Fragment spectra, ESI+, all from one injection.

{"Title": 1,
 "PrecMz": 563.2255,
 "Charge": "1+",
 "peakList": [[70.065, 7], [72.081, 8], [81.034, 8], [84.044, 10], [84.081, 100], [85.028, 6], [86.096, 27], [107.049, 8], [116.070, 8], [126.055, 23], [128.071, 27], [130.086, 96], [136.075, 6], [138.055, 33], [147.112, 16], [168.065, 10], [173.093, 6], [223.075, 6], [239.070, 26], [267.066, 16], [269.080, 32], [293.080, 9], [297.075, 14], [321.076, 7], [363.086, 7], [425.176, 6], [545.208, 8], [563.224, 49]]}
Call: Tentative composition C27H35N2O11+. A better scan would help confirm this. (p = 0.69). It comes off at 68 s.

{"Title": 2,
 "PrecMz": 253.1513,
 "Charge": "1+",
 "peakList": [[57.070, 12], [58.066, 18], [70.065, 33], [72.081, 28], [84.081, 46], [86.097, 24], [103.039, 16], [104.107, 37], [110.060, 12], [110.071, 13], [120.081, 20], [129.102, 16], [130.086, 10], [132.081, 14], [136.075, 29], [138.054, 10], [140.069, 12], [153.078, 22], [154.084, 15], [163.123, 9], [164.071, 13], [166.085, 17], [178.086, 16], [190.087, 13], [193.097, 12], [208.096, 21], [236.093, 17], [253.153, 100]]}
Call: C11H22N2NaO3+; most likely C11H22N2O3 as [M+Na]+. No structure assigned. (p = 0.72). It comes off at 68 s.

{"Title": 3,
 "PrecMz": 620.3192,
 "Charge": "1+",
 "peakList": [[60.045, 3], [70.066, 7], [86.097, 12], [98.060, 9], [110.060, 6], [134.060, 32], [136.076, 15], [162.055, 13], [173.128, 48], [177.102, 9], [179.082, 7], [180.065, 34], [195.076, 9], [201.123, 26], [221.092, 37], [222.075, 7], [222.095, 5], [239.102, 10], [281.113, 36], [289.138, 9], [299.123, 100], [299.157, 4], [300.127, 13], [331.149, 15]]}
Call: By mass alone: 136.076 C8H10NO+, 98.060 C5H8NO+, 86.097 C5H12N+, 70.066 C4H8N+. Possible markers: 136.076 (tyrosine immonium). It comes off at 69 s.

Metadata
Organism or sample type: Mus musculus
Mass spectrometer: Q Exactive
Study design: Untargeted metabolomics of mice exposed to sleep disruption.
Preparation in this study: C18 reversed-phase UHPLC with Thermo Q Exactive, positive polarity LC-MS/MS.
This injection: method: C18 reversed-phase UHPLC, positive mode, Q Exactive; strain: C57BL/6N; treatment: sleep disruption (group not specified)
Dataset: ONR MouseStudy
Accession: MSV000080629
